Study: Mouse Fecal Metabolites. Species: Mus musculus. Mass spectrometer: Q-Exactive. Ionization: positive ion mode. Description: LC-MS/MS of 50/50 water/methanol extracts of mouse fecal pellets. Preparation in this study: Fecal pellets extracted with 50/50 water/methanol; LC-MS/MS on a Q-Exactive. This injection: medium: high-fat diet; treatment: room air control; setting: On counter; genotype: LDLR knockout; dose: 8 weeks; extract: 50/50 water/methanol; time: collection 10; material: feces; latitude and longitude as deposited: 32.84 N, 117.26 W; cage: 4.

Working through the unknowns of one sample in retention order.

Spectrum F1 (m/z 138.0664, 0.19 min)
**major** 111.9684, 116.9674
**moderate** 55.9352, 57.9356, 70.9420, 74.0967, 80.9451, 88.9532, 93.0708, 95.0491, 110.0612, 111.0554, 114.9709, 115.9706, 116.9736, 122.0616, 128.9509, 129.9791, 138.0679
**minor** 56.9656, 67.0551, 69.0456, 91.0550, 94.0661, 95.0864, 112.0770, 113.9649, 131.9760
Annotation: Small ions: 111.0554 C5H7N2O+, 110.0612 C6H8NO+, 74.0967 C4H12N+.

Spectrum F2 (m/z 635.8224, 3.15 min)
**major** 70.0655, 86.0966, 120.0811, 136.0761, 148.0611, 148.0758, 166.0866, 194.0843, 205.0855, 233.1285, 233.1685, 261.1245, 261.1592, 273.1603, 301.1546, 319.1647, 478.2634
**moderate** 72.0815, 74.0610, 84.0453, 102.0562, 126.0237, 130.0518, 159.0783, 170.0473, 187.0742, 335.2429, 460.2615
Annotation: Small ions: 120.0811 C8H10N+, 102.0562 C4H8NO2+, 86.0966 C5H12N+, 84.0453 C4H6NO+, 74.0610 C3H8NO+, 72.0815 C4H10N+, 70.0655 C4H8N+.

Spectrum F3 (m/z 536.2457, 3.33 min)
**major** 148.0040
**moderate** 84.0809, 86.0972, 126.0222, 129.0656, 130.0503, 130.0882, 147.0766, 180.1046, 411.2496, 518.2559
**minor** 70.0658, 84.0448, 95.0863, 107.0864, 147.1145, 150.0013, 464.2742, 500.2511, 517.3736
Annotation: Small ions: 130.0503 C5H8NO3+, 86.0972 C5H12N+, 84.0809 C5H10N+.

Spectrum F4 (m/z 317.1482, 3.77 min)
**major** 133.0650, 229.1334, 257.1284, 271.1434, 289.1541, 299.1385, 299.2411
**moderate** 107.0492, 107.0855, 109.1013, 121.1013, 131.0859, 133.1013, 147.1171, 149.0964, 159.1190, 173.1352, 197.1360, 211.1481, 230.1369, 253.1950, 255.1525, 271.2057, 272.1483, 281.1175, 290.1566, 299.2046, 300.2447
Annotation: C17H21N2O4+; most likely C17H20N2O4 as [M+H]+. No structure assigned. Estimated probability 0.74.
Peak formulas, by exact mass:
- 107.0492: C7H7O+
- 107.0855: C8H11+
- 109.1013: C8H13+
- 121.1013: C9H13+
- 131.0859: C10H11+
- 133.0650: C9H9O+
- 133.1013: C10H13+
- 147.1171: C11H15+
- 149.0964: C10H13O+
- 211.1481: C16H19+
- 229.1334: C14H17N2O+ loss of C3H4O3
- 257.1284: C15H17N2O2+ loss of C2H4O2
- 271.1434: C16H19N2O2+ loss of CH2O2
- 289.1541: C16H21N2O3+ loss of CO
- 299.1385: C17H19N2O3+ loss of H2O

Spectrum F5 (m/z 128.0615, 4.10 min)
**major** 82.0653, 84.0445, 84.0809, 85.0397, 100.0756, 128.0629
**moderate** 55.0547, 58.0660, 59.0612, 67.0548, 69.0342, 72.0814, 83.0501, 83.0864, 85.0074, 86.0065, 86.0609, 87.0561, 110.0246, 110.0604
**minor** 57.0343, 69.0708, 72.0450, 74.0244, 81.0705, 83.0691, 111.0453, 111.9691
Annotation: Small ions: 67.0548 C5H7+.

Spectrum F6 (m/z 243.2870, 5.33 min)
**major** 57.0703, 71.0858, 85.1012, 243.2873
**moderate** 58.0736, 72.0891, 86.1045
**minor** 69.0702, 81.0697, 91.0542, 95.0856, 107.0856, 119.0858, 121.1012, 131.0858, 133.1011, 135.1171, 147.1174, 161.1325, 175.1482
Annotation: Best ion formula, uncertain: C16H36N+. What was isolated is the M+1 isotope of that ion. Estimated probability 0.77.

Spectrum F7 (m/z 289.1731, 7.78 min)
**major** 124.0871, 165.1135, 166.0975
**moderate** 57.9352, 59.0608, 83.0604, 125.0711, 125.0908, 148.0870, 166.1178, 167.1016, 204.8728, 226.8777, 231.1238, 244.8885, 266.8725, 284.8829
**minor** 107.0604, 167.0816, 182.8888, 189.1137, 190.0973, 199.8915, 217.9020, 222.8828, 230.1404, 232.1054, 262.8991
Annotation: Small ions: 83.0604 C4H7N2+, 59.0608 C2H7N2+.
